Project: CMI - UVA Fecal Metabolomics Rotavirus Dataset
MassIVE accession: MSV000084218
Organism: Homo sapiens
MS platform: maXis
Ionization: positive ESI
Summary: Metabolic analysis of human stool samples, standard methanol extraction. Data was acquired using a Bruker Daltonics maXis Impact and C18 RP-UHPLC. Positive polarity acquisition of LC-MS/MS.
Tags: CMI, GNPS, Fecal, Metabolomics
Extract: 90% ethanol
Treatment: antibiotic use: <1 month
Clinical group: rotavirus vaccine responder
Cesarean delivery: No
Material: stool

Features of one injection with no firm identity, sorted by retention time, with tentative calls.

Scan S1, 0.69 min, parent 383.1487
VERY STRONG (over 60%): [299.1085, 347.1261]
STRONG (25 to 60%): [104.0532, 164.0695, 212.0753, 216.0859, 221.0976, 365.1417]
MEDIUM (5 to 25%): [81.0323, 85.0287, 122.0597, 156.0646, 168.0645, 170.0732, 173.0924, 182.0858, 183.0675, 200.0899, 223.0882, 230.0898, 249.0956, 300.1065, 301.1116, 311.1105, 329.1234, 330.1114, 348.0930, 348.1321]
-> Losses from the precursor: 2 H2O to 347.1261. By mass alone: 173.0924 C7H13N2O3+, 85.0287 C4H5O2+.

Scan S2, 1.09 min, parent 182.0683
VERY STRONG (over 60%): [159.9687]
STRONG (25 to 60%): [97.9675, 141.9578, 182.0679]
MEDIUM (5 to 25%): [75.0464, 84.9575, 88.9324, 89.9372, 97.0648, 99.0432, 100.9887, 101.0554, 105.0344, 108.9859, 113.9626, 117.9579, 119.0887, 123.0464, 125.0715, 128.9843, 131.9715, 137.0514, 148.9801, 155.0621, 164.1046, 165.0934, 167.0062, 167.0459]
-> By mass alone: 125.0715 C6H9N2O+.

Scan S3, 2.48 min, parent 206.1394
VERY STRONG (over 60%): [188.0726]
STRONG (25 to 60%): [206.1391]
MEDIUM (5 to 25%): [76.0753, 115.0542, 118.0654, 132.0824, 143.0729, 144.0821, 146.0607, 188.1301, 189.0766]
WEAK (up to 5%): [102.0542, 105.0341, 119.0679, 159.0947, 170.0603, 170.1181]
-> Composition C9H20NO4+; not identified further. Much of the strong signal is not assigned to this ion.

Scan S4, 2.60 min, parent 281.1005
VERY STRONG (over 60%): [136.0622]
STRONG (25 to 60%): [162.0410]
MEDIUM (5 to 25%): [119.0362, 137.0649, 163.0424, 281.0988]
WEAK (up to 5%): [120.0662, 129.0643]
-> [M+H]+ of C10H12N6O4; best candidate, uncertain: 3-hydroxy-2-(7H-purin-6-ylcarbamoylamino)butanoic acid, CC(O)C(NC(=O)Nc1ncnc2nc[nH]c12)C(=O)O.
Possible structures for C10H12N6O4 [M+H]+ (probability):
  3-hydroxy-2-(7H-purin-6-ylcarbamoylamino)butanoic acid, CC(O)C(NC(=O)Nc1ncnc2nc[nH]c12)C(=O)O (0.62)
  none of these (0.38)
Fragment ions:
  281.0988: precursor
  162.0410: C6H4N5O+
  136.0622: C5H6N5+
  119.0362: C5H3N4+

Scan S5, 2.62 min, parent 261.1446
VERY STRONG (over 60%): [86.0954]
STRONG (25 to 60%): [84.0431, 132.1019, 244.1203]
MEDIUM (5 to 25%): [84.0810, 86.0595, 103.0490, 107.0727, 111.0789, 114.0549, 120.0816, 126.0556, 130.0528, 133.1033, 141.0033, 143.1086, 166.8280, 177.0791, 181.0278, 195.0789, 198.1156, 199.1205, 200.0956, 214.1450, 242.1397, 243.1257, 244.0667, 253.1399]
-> Ion formula probably C11H21N2O5+.

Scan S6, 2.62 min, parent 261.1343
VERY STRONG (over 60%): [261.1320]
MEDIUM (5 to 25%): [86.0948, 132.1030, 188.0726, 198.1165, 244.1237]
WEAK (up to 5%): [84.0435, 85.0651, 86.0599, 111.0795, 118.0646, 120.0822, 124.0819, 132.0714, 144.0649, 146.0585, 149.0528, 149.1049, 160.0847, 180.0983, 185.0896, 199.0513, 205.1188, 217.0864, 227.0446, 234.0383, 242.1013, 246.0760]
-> By mass alone: 118.0646 C8H8N+, 86.0599 C4H8NO+, 85.0651 C5H9O+.

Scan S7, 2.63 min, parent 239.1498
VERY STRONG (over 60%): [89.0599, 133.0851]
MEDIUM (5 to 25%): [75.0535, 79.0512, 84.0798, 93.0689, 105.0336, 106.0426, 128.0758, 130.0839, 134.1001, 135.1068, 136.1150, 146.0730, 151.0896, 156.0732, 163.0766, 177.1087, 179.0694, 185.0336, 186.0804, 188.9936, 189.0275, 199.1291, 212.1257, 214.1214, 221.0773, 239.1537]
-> By mass alone: 89.0599 C4H9O2+. Commonly read as 89.0599 (polyethylene glycol unit), though other structures fit.

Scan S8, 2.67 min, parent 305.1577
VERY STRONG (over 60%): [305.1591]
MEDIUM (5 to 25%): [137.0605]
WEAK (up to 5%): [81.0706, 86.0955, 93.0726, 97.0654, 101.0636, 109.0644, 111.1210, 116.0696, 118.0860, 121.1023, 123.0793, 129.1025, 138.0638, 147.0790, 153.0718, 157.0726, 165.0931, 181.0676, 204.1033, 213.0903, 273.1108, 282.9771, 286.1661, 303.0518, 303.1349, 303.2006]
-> By mass alone: 137.0605 C8H9O2+, 129.1025 C6H13N2O+, 118.0860 C5H12NO2+, 97.0654 C6H9O+, 81.0706 C6H9+.

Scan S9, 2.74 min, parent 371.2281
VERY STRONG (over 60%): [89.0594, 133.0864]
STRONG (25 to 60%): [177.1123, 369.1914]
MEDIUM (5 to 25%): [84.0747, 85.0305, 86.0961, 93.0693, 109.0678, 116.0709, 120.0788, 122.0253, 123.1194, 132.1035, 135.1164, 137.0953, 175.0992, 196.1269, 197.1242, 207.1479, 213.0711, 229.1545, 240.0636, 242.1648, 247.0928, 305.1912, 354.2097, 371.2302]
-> By mass alone: 135.1164 C10H15+, 133.0864 C6H13O3+, 116.0709 C5H10NO2+, 89.0594 C4H9O2+, 86.0961 C5H12N+. Commonly read as 133.0864 (polyethylene glycol unit), 89.0594 (polyethylene glycol unit), 86.0961 (leucine or isoleucine immonium), though other structures fit.

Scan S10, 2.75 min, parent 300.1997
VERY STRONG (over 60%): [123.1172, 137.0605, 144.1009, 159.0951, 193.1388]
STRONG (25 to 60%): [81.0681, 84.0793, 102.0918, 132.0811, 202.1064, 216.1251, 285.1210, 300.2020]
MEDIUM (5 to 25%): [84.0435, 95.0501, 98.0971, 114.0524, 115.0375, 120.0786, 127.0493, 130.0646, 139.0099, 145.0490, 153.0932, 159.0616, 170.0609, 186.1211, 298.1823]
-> By mass alone: 123.1172 C9H15+, 102.0918 C5H12NO+, 98.0971 C6H12N+.

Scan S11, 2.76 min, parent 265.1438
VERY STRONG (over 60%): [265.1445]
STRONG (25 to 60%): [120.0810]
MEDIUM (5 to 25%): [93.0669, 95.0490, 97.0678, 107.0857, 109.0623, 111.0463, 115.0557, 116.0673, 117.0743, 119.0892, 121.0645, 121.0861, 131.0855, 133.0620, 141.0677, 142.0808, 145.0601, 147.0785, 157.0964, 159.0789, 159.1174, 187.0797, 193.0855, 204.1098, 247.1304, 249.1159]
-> By mass alone: 159.1174 C12H15+, 131.0855 C10H11+, 120.0810 C8H10N+, 107.0857 C8H11+, 95.0490 C6H7O+. Commonly read as 120.0810 (phenylalanine immonium), though other structures fit.

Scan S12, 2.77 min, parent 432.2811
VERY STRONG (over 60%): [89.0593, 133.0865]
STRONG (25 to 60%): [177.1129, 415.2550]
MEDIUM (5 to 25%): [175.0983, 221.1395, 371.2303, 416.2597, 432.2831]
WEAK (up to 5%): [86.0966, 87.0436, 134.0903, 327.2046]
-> Likely Nonaethylene glycol, OCCOCCOCCOCCOCCOCCOCCOCCOCCO (C18H38O10, [M+NH4]+).
Possible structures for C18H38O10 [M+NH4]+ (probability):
  Nonaethylene glycol, OCCOCCOCCOCCOCCOCCOCCOCCOCCO (0.86)
  none of these (0.14)
Fragment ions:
  432.2831: precursor
  415.2550: C18H39O10+ (NH3 lost)
  221.1395: C10H21O5+
  177.1129: C8H17O4+
  133.0865: C6H13O3+
  89.0593: C4H9O2+
  87.0436: C4H7O2+

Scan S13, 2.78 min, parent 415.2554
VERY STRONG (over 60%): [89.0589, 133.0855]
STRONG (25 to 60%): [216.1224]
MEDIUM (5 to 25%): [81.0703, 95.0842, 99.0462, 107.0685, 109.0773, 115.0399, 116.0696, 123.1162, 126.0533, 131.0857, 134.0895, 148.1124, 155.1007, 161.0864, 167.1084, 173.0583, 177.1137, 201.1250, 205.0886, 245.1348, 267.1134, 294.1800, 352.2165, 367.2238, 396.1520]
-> Likely Nonaethylene glycol, OCCOCCOCCOCCOCCOCCOCCOCCOCCO (C18H38O10, [M+H]+). Likely class: Organooxygen compounds.
Possible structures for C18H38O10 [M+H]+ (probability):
  Nonaethylene glycol, OCCOCCOCCOCCOCCOCCOCCOCCOCCO (0.82)
  OCCOCCOCCOCC(COCCO)COCCOCCOCCO (0.04)
  COCOCOCCCOCOCCCOCOCCCOCCOCCO (0.04)
  none of these (0.10)
Fragment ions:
  133.0855: C6H13O3+
  131.0857: C10H11+
  123.1162: C9H15+
  115.0399: C5H7O3+
  89.0589: C4H9O2+
  81.0703: C6H9+

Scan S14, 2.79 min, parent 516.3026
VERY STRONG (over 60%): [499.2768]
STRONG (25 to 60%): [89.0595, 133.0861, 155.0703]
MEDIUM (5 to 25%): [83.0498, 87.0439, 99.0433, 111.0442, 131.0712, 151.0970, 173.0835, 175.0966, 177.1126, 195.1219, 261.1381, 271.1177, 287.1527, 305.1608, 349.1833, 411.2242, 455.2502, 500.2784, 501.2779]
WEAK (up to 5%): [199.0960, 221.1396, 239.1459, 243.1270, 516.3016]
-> C22H46NO12+; most likely C22H42O12 as [M+NH4]+. No structure assigned.
Possible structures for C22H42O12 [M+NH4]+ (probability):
  OCCOCCOCCOCCOC1COC2C(OCCOCCOCCOCCO)COC12 (0.46)
  O=C(CCCCC(=O)OCCOCCOCCOCCO)OCCOCCOCCOCCO (0.07)
  none of these (0.47)
Fragment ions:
  516.3016: precursor
  499.2768: C22H43O12+ (NH3 lost)
  455.2502: C20H39O11+ (C2H7NO lost)
  411.2242: C18H35O10+
  271.1177: C13H19O6+
  199.0960: C10H15O4+
  177.1126: C8H17O4+
  175.0966: C8H15O4+
  155.0703: C8H11O3+
  151.0970: C6H15O4+
  133.0861: C6H13O3+
  131.0712: C6H11O3+
  111.0442: C6H7O2+
  99.0433: C5H7O2+
  89.0595: C4H9O2+
  87.0439: C4H7O2+
  83.0498: C5H7O+

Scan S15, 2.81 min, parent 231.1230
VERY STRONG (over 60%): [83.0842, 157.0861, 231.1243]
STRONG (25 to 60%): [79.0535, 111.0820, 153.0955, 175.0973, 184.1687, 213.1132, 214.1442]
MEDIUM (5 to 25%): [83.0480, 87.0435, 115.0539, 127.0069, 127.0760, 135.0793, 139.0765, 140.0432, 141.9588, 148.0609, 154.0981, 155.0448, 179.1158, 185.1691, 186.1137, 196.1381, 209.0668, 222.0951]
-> Composition C11H19O5+; not identified further.

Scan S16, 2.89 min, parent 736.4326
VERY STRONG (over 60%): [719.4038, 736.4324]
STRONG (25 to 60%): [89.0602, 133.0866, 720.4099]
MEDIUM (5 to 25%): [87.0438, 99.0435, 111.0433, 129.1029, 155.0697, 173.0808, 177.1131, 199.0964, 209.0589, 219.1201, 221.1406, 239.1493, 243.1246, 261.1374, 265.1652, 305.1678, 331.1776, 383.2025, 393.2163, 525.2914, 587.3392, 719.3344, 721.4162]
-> Ion formula probably C32H66NO17+.

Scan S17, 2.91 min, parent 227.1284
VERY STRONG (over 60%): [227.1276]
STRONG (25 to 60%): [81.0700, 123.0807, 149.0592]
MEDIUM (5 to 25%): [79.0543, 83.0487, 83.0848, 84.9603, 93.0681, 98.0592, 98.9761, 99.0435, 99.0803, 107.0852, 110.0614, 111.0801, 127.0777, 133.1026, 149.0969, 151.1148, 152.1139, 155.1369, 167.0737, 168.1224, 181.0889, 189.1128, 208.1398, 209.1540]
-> Composition C12H19O4+; not identified further.

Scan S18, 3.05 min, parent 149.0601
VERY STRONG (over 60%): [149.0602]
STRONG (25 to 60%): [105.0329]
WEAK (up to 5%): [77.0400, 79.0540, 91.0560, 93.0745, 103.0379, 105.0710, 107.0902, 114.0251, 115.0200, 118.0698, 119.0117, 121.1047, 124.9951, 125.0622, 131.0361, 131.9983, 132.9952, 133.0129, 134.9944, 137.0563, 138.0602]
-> C9H9O2+; most likely C9H8O2 as [M+H]+. No structure assigned.
Possible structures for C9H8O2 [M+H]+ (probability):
  Sistopyrone, C=C=CCc1ccoc(=O)c1 (0.09)
  Cinnamic acid, O=C(O)C=Cc1ccccc1 (0.08)
  none of these (0.83)
Fragment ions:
  149.0602: precursor
  105.0710: C8H9+ (CO2 lost)
  105.0329: C7H5O+ (C2H4O lost)
  79.0540: C6H7+ (C3H2O2 lost)

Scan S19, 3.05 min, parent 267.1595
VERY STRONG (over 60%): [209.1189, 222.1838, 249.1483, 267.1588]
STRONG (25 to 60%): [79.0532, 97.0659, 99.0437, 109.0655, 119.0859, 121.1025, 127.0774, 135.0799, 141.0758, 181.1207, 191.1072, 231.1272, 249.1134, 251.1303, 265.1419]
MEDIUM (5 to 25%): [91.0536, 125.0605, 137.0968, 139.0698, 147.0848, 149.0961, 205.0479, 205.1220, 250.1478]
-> Composition C15H23O4+; not identified further.
